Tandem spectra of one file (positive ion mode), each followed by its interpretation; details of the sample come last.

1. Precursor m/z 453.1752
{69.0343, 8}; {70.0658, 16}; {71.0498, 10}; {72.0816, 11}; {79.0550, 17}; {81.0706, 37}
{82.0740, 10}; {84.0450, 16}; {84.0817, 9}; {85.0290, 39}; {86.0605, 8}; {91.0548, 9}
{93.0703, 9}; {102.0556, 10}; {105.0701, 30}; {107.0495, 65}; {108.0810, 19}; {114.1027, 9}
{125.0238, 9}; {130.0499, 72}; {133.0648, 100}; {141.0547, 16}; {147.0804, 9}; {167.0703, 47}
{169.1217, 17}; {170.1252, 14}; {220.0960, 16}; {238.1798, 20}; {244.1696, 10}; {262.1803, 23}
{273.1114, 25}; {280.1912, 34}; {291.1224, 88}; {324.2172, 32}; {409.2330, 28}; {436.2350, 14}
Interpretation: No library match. Formula: undetermined. Precursor loses C6H10O5 to 291.1224. Low-mass fragments fit 147.0804 C10H11O+, 141.0547 C7H9O3+, 133.0648 C9H9O+, 130.0499 C5H8NO3+, 125.0238 C6H5O3+, 114.1027 C5H12N3+, 108.0810 C7H10N+, 107.0495 C7H7O+, 105.0701 C8H9+, 102.0556 C4H8NO2+, 93.0703 C7H9+, 91.0548 C7H7+, 86.0605 C4H8NO+, 85.0290 C4H5O2+, 84.0450 C4H6NO+. Commonly read as 84.0450 (glutamate or glutamine fragment), though other structures fit. CE 27.5.

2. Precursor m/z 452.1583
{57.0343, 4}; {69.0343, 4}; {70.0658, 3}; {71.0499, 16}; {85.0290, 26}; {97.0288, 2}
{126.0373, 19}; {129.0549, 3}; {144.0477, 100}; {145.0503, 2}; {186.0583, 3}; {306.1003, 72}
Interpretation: Likely formula C18H29NO10S ([M+H]+, ion C18H30NO10S+). (p = 0.77). CE 27.5.
Annotated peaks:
- m/z 306.1003 C12H20NO6S+
- m/z 144.0477 C6H10NOS+
- m/z 126.0373 C6H8NS+
- m/z 85.0290 C4H5O2+
- m/z 71.0499 C4H7O+
- m/z 69.0343 C4H5O+

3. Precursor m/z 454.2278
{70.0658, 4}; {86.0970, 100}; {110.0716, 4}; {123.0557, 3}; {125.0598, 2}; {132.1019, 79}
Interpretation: Tentative composition C19H36NO11+. (p = 0.81). CE 27.5.
Annotated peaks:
- m/z 132.1019 C6H14NO2+
- m/z 86.0970 C5H12N+

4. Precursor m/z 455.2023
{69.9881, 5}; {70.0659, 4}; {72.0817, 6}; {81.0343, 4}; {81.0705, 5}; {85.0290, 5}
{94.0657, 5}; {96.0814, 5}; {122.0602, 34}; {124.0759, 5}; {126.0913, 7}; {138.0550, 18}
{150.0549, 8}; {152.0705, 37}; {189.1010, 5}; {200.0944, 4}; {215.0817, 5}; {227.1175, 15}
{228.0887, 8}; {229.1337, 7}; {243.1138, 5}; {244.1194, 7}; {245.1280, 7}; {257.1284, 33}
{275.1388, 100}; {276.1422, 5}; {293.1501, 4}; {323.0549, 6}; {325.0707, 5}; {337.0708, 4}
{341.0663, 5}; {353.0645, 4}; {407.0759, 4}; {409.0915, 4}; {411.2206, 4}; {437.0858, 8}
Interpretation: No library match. Formula: undetermined. Precursor loses C6H12O6 to 275.1388. Low-mass fragments fit 152.0705 C8H10NO2+, 150.0549 C8H8NO2+, 138.0550 C7H8NO2+, 126.0913 C7H12NO+, 122.0602 C7H8NO+. CE 27.5.

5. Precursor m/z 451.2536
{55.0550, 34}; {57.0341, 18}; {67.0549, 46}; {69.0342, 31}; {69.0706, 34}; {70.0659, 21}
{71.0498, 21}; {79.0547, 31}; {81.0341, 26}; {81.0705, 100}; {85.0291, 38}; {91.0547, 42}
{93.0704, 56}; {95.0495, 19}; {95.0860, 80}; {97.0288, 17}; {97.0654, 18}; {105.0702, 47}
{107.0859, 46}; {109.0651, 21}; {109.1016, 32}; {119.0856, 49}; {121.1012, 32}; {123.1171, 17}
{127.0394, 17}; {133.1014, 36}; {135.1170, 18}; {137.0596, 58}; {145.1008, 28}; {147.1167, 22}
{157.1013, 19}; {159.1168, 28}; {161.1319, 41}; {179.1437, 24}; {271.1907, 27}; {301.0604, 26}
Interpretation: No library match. Formula: undetermined. Precursor loses C6H12O6 to 271.1907. Low-mass fragments fit 159.1168 C12H15+, 157.1013 C12H13+, 147.1167 C11H15+, 135.1170 C10H15+, 133.1014 C10H13+, 127.0394 C6H7O3+, 123.1171 C9H15+, 121.1012 C9H13+, 119.0856 C9H11+, 109.1016 C8H13+, 109.0651 C7H9O+, 107.0859 C8H11+, 105.0702 C8H9+, 97.0654 C6H9O+, 97.0288 C5H5O2+, 95.0860 C7H11+, 95.0495 C6H7O+, 93.0704 C7H9+, 91.0547 C7H7+, 81.0705 C6H9+, 81.0341 C5H5O+, 79.0547 C6H7+. Commonly read as 91.0547 (benzyl or tropylium), though other structures fit. CE 27.5.

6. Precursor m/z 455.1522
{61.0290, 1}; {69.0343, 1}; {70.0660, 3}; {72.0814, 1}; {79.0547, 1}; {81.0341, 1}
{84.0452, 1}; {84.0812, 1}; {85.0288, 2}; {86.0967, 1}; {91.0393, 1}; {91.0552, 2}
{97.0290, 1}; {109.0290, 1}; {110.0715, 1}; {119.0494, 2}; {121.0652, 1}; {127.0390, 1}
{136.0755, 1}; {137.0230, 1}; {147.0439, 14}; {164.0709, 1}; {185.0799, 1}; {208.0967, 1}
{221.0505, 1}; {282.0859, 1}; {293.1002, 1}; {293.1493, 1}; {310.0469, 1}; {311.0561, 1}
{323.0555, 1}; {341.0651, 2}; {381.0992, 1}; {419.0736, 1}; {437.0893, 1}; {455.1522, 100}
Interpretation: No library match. Formula: undetermined. Low-mass fragments fit 136.0755 C8H10NO+, 110.0715 C5H8N3+, 97.0290 C5H5O2+, 91.0393 C3H7O3+, 86.0967 C5H12N+, 85.0288 C4H5O2+, 84.0812 C5H10N+, 81.0341 C5H5O+. CE 27.5.

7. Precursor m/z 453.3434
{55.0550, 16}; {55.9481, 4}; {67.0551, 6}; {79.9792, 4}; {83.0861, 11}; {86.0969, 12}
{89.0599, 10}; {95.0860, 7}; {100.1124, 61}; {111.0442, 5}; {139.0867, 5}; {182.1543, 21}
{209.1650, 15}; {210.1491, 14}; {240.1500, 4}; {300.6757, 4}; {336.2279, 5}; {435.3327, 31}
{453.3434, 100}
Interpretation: [M+H]+ of C24H44N4O4; best candidate, uncertain: O=C1CCCCC(=O)NCCCCCCNC(=O)CCCCC(=O)NCCCCCCN1. (p = 0.52). CE 27.5.
Structure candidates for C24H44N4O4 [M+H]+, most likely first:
- O=C1CCCCC(=O)NCCCCCCNC(=O)CCCCC(=O)NCCCCCCN1: 52%
- other: 48%
Annotated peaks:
- m/z 453.3434 C24H45N4O4+ precursor
- m/z 435.3327 C24H43N4O3+ (loss of H2O)
- m/z 336.2279 C18H30N3O3+
- m/z 240.1500 C15H18N3+
- m/z 210.1491 C12H20NO2+
- m/z 209.1650 C12H21N2O+
- m/z 182.1543 C11H20NO+
- m/z 139.0867 C7H11N2O+
- m/z 111.0442 C6H7O2+
- m/z 100.1124 C6H14N+
- m/z 95.0860 C7H11+
- m/z 86.0969 C5H12N+
- m/z 83.0861 C6H11+
- m/z 67.0551 C5H7+
- m/z 55.0550 C4H7+

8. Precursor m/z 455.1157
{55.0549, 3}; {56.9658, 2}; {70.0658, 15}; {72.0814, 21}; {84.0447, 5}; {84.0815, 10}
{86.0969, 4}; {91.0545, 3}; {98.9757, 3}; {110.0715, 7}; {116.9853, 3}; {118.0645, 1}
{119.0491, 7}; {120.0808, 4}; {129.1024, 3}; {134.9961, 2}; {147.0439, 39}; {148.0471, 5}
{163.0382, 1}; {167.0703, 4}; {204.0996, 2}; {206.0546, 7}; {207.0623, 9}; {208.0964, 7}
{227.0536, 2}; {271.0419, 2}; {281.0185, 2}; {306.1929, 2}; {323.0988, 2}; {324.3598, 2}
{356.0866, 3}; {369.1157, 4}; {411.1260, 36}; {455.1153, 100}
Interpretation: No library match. Formula: undetermined. Precursor loses CO2 to 411.1260, C3H2O3 to 369.1157. Low-mass fragments fit 129.1024 C6H13N2O+, 120.0808 C8H10N+, 119.0491 C8H7O+, 110.0715 C5H8N3+, 91.0545 C7H7+, 86.0969 C5H12N+, 84.0447 C4H6NO+. Commonly read as 110.0715 (histidine immonium), though other structures fit. CE 27.5.

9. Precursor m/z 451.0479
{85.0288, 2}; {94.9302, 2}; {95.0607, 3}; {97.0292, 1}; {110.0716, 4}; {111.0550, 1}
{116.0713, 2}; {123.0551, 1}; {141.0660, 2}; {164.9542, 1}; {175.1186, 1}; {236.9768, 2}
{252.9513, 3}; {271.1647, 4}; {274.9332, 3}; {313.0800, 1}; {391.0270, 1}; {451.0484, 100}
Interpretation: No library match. Formula: undetermined. Precursor loses C2H4O2 to 391.0270. Low-mass fragments fit 141.0660 C6H9N2O2+, 123.0551 C6H7N2O+, 116.0713 C5H10NO2+, 110.0716 C5H8N3+, 95.0607 C5H7N2+, 85.0288 C4H5O2+. Commonly read as 110.0716 (histidine immonium), though other structures fit. CE 27.5.

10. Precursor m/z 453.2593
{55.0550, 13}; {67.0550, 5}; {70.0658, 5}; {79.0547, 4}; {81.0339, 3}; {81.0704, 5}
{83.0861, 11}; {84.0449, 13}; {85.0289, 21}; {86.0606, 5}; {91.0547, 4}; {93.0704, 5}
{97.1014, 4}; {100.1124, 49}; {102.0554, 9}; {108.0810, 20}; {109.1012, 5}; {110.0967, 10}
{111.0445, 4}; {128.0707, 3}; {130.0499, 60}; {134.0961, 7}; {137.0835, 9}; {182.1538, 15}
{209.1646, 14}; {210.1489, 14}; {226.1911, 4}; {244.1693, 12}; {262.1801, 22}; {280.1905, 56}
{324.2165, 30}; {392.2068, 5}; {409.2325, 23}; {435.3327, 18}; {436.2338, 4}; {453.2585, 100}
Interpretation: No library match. Formula: undetermined. Low-mass fragments fit 130.0499 C5H8NO3+, 128.0707 C6H10NO2+, 111.0445 C6H7O2+, 110.0967 C7H12N+, 109.1012 C8H13+, 108.0810 C7H10N+, 102.0554 C4H8NO2+, 100.1124 C6H14N+, 97.1014 C7H13+, 93.0704 C7H9+, 91.0547 C7H7+, 86.0606 C4H8NO+, 85.0289 C4H5O2+, 84.0449 C4H6NO+, 83.0861 C6H11+, 81.0704 C6H9+, 81.0339 C5H5O+, 79.0547 C6H7+. Commonly read as 84.0449 (glutamate or glutamine fragment), though other structures fit. CE 27.5.

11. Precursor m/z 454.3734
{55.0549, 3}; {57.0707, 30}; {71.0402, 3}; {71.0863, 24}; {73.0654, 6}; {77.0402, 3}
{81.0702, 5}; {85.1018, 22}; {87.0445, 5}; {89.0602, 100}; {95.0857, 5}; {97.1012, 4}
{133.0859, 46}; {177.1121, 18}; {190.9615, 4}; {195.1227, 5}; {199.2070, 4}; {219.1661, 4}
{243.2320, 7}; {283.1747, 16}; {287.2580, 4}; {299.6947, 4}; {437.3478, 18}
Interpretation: Tentatively CCCCCCCCCCCOCCOCCOCCOCCOCCOCCO or a related isomer (C23H48O7, [M+NH4]+). (p = 0.66). CE 27.5.
Structure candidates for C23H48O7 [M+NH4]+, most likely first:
- CCCCCCCCCCCOCCOCCOCCOCCOCCOCCO: 66%
- other: 34%
Annotated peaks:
- m/z 437.3478 C23H49O7+ (loss of NH3)
- m/z 283.1747 C12H27O7+
- m/z 243.2320 C15H31O2+
- m/z 195.1227 C8H19O5+
- m/z 177.1121 C8H17O4+
- m/z 133.0859 C6H13O3+
- m/z 95.0857 C7H11+
- m/z 89.0602 C4H9O2+
- m/z 87.0445 C4H7O2+
- m/z 85.1018 C6H13+
- m/z 81.0702 C6H9+
- m/z 73.0654 C4H9O+
- m/z 71.0863 C5H11+
- m/z 57.0707 C4H9+

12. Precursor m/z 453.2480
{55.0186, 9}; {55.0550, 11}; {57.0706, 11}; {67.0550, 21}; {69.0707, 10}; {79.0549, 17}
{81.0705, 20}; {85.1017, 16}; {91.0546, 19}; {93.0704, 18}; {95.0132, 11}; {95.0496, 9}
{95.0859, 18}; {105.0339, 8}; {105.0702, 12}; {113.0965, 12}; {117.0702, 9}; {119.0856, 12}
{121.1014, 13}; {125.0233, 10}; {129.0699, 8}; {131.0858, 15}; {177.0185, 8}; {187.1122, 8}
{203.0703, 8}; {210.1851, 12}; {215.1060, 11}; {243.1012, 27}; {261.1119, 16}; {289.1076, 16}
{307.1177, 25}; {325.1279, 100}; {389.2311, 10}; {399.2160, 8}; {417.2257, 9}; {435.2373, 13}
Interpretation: Likely formula C24H36O8 ([M+H]+, ion C24H37O8+). (p = 0.72). CE 27.5.
Annotated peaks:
- m/z 325.1279 C16H21O7+
- m/z 307.1177 C16H19O6+
- m/z 261.1119 C15H17O4+
- m/z 243.1012 C15H15O3+
- m/z 203.0703 C12H11O3+
- m/z 187.1122 C13H15O+
- m/z 177.0185 C9H5O4+
- m/z 131.0858 C10H11+
- m/z 129.0699 C10H9+
- m/z 125.0233 C6H5O3+
- m/z 121.1014 C9H13+
- m/z 119.0856 C9H11+
- m/z 117.0702 C9H9+
- m/z 113.0965 C7H13O+
- m/z 105.0702 C8H9+
- m/z 105.0339 C7H5O+
- m/z 95.0859 C7H11+
- m/z 95.0496 C6H7O+
- m/z 95.0132 C5H3O2+
- m/z 93.0704 C7H9+
- m/z 91.0546 C7H7+
- m/z 85.1017 C6H13+
- m/z 81.0705 C6H9+
- m/z 79.0549 C6H7+
- m/z 69.0707 C5H9+
- m/z 67.0550 C5H7+
- m/z 57.0706 C4H9+
- m/z 55.0550 C4H7+
- m/z 55.0186 C3H3O+

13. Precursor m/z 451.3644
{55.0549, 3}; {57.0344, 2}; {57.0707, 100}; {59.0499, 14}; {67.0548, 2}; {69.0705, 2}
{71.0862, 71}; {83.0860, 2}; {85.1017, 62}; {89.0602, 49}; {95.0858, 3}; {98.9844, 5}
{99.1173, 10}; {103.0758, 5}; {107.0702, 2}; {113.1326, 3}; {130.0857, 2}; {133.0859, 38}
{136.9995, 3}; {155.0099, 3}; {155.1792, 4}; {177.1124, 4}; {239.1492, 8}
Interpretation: Tentatively Hexaethylene glycol monododecyl ether, CCCCCCCCCCCCOCCOCCOCCOCCOCCOCCO or a related isomer (C24H50O7, [M+H]+). (p = 0.53). CE 27.5.
Structure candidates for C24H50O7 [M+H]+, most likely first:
- Hexaethylene glycol monododecyl ether, CCCCCCCCCCCCOCCOCCOCCOCCOCCOCCO: 53%
- other: 47%
Annotated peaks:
- m/z 239.1492 C10H23O6+
- m/z 155.1792 C11H23+
- m/z 103.0758 C5H11O2+
- m/z 99.1173 C7H15+
- m/z 85.1017 C6H13+
- m/z 71.0862 C5H11+
- m/z 59.0499 C3H7O+
- m/z 57.0707 C4H9+

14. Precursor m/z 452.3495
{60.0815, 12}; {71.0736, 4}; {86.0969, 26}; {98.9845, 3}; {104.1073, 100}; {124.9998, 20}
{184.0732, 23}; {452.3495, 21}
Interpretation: Tentatively 8-decoxyoctyl 2-(trimethylazaniumyl)ethyl phosphate, CCCCCCCCCCOCCCCCCCCOP(=O)([O-])OCC[N+](C)(C)C or a related isomer (C23H50NO5P, [M+H]+). (p = 0.50). CE 27.5.
Annotated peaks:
- m/z 452.3495 C23H51NO5P+ precursor
- m/z 184.0732 C5H15NO4P+
- m/z 124.9998 C2H6O4P+
- m/z 104.1073 C5H14NO+
- m/z 86.0969 C5H12N+
- m/z 60.0815 C3H10N+

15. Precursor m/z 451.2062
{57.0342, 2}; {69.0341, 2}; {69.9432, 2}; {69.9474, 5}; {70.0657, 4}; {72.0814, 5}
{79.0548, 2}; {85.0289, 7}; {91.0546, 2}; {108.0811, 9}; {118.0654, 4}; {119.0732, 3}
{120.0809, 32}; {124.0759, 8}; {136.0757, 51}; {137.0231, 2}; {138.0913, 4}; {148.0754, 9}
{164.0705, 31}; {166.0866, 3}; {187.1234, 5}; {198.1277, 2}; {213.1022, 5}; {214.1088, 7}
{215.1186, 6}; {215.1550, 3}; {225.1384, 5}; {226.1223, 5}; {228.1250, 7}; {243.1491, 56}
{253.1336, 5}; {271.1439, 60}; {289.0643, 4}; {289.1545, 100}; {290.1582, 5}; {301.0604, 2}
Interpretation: Likely formula C22H30N2O8 ([M+H]+, ion C22H31N2O8+). (p = 0.77). CE 27.5.
Annotated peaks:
- m/z 289.1545 C16H21N2O3+
- m/z 271.1439 C16H19N2O2+
- m/z 253.1336 C16H17N2O+
- m/z 243.1491 C15H19N2O+
- m/z 226.1223 C15H16NO+
- m/z 225.1384 C15H17N2+
- m/z 215.1186 C13H15N2O+
- m/z 213.1022 C13H13N2O+
- m/z 187.1234 C12H15N2+
- m/z 164.0705 C9H10NO2+
- m/z 148.0754 C9H10NO+
- m/z 136.0757 C8H10NO+
- m/z 124.0759 C7H10NO+
- m/z 120.0809 C8H10N+
- m/z 108.0811 C7H10N+
- m/z 85.0289 C4H5O2+
- m/z 72.0814 C4H10N+
- m/z 70.0657 C4H8N+

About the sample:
Organism listed for the study: Passiflora edulis
Mass spectrometer: Q Exactive
Data set: Reference metabolome of Passiflora edulis, several tissues, redundant spectra removed
